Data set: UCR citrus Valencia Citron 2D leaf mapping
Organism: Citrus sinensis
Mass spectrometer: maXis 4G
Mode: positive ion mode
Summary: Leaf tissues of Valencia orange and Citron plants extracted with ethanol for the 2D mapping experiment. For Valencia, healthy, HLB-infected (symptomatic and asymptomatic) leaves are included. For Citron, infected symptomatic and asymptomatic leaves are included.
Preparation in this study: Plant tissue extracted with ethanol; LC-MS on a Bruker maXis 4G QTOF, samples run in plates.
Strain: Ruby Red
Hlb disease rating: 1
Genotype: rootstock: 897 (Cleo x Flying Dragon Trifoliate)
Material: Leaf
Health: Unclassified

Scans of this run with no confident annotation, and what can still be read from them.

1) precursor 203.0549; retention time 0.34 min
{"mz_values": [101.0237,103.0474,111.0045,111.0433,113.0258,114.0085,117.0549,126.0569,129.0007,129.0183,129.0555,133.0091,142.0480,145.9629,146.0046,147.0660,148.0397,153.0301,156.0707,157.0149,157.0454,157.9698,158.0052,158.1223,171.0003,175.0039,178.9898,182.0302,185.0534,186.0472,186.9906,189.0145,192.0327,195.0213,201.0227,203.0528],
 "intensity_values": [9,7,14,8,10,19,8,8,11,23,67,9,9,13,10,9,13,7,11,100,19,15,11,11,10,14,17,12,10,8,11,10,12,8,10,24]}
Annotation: Losses from the precursor: C2H2O3 to 129.0555. The ion is C8H11O6+. Some main peaks are unassigned, so the spectrum may be mixed.

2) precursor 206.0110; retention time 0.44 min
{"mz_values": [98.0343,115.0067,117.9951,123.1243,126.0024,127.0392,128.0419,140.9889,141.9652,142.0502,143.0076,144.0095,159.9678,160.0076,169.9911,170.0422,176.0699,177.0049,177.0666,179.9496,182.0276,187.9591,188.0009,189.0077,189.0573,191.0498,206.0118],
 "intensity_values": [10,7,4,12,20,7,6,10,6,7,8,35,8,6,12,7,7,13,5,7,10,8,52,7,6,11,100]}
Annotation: Losses from the precursor: H2O to 188.0009, C2H6O to 159.9678. Tentative composition C6H8NO5S+. This spectrum alone may not be enough to confirm it.

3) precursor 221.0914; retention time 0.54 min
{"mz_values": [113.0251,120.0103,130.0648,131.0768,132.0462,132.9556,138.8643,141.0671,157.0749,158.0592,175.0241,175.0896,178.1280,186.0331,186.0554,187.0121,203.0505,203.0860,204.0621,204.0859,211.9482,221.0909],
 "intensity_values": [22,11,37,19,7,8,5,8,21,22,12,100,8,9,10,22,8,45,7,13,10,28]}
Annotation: Losses from the precursor: H2O + NH3 to 186.0554, CH2O2 + H2O to 157.0749. The ion is C11H13N2O3+. This scan alone may not settle the call.

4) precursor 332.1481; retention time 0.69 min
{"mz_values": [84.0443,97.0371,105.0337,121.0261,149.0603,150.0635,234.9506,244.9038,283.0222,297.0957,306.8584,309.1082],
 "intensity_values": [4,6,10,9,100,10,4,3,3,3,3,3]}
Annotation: Ion C18H22NO5+, likely [M+NH4]+ of C18H18O5; structure open. This scan alone may not settle the call. (p = 0.71).
Candidates for C18H18O5 [M+NH4]+, with the chance of each: Diethylene glycol dibenzoate, O=C(OCCOCCOC(=O)c1ccccc1)c1ccccc1: 0.32 | none of these: 0.68

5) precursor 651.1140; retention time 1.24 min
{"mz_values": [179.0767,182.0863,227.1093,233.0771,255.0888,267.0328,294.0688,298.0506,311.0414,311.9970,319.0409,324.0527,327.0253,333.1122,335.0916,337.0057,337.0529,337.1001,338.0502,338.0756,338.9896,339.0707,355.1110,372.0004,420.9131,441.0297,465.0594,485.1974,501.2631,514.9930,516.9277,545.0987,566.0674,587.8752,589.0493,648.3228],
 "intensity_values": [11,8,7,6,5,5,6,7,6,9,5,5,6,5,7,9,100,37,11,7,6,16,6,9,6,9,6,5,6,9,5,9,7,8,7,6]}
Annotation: Tentative composition C26H28NaO18+. This scan alone may not settle the call. (p = 0.69)

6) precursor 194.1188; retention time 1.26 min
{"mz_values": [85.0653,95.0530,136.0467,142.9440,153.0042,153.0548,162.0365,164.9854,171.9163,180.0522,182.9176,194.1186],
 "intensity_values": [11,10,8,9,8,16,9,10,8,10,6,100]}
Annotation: Tentative composition C11H16NO2+. This scan alone may not settle the call.

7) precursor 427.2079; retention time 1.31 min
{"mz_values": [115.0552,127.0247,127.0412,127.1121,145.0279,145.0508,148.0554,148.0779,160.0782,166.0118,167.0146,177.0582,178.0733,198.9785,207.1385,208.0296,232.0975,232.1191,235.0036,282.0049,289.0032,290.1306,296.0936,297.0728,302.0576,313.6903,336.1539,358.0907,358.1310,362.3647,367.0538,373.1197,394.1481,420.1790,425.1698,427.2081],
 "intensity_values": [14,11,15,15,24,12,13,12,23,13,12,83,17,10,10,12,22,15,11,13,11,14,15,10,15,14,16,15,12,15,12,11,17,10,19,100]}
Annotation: Ion C20H31N2O8+, likely [M+H]+ of C20H30N2O8; structure open. Class: Organooxygen compounds. This scan alone may not settle the call. (p = 0.91).
Candidates for C20H30N2O8 [M+H]+, with the chance of each: COc1cc(C=CC(=O)NCCCCN)ccc1OC1OC(CO)C(O)C(O)C1O (in silico): 0.21 | none of these: 0.79

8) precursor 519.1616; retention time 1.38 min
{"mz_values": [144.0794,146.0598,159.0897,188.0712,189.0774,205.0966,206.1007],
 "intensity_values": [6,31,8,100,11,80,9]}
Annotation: Peaks explained: 205.0966 C11H13N2O2+, 188.0712 C11H10NO2+. Tentative composition C24H27N2O11+. (p = 0.69)

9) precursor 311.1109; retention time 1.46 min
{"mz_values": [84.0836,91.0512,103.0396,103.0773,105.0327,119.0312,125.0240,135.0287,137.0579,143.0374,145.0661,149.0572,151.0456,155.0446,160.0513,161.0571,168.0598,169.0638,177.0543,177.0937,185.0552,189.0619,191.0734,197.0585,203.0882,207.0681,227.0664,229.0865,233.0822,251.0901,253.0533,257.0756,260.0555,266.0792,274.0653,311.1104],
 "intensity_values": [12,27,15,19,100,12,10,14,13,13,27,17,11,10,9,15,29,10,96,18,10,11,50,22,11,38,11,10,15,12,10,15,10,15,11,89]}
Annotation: Losses from the precursor: C2H4O2 to 251.0901, C6H10O5 to 149.0572. Tentative composition C15H19O7+. This scan alone may not settle the call.

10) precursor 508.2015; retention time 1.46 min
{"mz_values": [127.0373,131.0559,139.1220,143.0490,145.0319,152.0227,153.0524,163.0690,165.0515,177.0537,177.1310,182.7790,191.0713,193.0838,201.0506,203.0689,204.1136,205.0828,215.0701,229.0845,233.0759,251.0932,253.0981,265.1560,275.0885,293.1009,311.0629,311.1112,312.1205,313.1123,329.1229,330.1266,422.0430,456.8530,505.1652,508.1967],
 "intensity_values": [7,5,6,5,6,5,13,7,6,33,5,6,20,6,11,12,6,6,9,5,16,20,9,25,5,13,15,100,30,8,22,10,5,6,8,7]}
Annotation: Tentative composition C21H34NO13+. (p = 0.60)

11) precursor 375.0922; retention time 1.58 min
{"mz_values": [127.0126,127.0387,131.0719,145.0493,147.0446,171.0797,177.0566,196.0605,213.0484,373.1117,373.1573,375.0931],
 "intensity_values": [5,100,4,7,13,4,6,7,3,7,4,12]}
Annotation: Ion C15H19O11+, likely [M+H]+ of C15H18O11; structure open. (p = 0.76).
Candidates for C15H18O11 [M+H]+, with the chance of each: Cc1occc(=O)c1OC1OC(COC(=O)CC(=O)O)C(O)C(O)C1O (in silico): 0.15 | none of these: 0.85

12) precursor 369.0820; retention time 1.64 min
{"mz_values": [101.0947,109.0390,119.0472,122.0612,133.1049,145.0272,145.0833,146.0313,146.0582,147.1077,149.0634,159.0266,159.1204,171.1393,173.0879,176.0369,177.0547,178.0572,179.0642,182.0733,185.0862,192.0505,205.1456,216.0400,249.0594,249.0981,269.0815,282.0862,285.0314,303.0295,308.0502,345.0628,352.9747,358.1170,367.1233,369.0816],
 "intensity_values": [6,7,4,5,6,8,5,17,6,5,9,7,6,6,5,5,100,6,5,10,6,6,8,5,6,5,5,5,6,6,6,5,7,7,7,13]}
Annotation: Ion C16H17O10+, likely [M+H]+ of C16H16O10; structure open. This scan alone may not settle the call. (p = 0.76)

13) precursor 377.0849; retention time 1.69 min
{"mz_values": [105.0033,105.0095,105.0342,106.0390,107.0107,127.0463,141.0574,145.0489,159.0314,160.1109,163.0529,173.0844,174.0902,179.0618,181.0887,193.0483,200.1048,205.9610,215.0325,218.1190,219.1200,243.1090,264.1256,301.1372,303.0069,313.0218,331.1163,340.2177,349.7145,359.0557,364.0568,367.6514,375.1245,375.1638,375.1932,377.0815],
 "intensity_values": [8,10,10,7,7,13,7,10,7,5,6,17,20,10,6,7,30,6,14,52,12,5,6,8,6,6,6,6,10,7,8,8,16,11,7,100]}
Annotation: Losses from the precursor: C6H10O5 to 215.0325. The ion is C16H18NaO9+. Another ion of the same compound would help confirm this.

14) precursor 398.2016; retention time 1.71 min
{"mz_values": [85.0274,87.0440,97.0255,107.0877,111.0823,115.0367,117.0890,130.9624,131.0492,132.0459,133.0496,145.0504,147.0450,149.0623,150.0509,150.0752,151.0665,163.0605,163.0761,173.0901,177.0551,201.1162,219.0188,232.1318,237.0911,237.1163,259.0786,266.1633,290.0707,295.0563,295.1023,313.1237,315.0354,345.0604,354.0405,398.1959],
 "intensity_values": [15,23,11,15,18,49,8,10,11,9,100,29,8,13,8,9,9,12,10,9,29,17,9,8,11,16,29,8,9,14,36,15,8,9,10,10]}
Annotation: Fragment formulas: 295.1023 C11H19O9+, 133.0496 C5H9O4+. Tentative composition C16H32NO10+. (p = 0.59).
Candidates for C16H28O10 [M+NH4]+, with the chance of each: 3-Methyl-3-butenyl apiosyl-(1->6)-glucoside, C=C(C)CCOC1OC(COC2OCC(O)(CO)C2O)C(O)C(O)C1O: 0.20 | Prenyl apiosyl-(1->6)-glucoside, CC(C)=CCOC1OC(COC2OCC(O)(CO)C2O)C(O)C(O)C1O: 0.09 | C=CC(C)(C)OC1OC(COC2OCC(O)(CO)C2O)C(O)C(O)C1O: 0.07 | Pentose-Hexose + C5H9, CC(C)=CCOC1OC(COC2OCC(O)C(O)C2O)C(O)C(O)C1O: 0.04 | none of these: 0.60

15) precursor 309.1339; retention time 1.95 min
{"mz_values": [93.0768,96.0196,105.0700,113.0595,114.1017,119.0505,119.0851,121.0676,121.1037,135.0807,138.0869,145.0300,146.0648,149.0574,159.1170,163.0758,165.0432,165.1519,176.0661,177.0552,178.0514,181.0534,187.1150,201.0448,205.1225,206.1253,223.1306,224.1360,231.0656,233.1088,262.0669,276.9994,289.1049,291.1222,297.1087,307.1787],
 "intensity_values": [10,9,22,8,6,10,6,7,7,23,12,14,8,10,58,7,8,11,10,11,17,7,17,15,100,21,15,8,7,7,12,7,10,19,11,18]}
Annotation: Losses from the precursor: H2O to 291.1222. Tentative composition C16H21O6+. (p = 0.83)

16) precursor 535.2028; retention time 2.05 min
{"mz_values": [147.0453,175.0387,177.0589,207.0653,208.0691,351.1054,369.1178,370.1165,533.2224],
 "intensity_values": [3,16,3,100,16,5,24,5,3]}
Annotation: Ion C23H35O14+, likely [M+H]+ of C23H34O14; structure open. This scan alone may not settle the call. (p = 0.90).
Candidates for C23H34O14 [M+H]+, with the chance of each: COc1cc(C=CC(=O)OCC2OC(OCC(O)C(O)C(O)C(C)O)C(O)C(O)C2O)cc(OC)c1O (in silico): 0.19 | none of these: 0.81
